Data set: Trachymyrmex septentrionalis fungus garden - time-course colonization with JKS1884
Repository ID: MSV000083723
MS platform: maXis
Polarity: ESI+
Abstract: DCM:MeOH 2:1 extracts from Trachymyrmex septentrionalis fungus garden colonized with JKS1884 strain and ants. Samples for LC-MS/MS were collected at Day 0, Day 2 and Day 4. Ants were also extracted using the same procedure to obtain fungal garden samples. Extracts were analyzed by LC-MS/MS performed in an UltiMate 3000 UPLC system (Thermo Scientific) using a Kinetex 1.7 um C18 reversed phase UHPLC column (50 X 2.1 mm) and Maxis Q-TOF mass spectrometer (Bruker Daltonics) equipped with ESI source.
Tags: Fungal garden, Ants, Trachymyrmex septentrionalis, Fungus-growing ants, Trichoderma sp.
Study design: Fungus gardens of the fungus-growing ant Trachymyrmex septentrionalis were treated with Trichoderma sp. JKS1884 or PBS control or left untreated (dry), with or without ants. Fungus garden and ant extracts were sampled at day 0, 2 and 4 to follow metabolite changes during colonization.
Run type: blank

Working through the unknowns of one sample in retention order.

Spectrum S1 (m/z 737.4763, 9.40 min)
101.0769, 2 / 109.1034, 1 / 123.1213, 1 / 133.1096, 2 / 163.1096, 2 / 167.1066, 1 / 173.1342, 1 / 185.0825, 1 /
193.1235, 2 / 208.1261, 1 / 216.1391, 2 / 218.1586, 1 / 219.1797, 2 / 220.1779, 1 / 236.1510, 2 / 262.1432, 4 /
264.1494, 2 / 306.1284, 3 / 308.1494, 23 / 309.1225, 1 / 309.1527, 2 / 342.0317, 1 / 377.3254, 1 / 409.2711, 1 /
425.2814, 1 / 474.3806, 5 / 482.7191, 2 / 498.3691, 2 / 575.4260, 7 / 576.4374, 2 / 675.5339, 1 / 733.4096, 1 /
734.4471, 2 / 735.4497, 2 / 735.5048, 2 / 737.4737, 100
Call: Mass differences fit C6H10O5 to 575.4260. Fragments with one fitting formula: 173.1342 C13H17+. Formula: undetermined. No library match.

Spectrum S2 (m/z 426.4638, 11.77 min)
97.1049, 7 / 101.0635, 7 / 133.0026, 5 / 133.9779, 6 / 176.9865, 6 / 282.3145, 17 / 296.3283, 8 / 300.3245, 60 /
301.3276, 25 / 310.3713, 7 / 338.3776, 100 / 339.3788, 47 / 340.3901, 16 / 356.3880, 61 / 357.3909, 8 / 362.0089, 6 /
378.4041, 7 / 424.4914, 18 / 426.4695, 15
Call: Best ion formula, uncertain: C28H60NO+. This scan alone may not settle the call.

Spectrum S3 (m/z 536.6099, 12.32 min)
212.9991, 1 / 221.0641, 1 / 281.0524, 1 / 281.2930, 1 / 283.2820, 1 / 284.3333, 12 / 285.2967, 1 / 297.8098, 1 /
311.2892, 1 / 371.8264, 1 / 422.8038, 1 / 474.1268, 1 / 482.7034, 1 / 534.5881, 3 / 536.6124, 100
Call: C37H78N+; most likely C37H77N as [M+H]+. No structure assigned. Confidence 0.79.
Structure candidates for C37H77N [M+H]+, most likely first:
  0.46 N-methyl-N-octadecyloctadecan-1-amine, CCCCCCCCCCCCCCCCCCN(C)CCCCCCCCCCCCCCCCCC
  0.54 something else
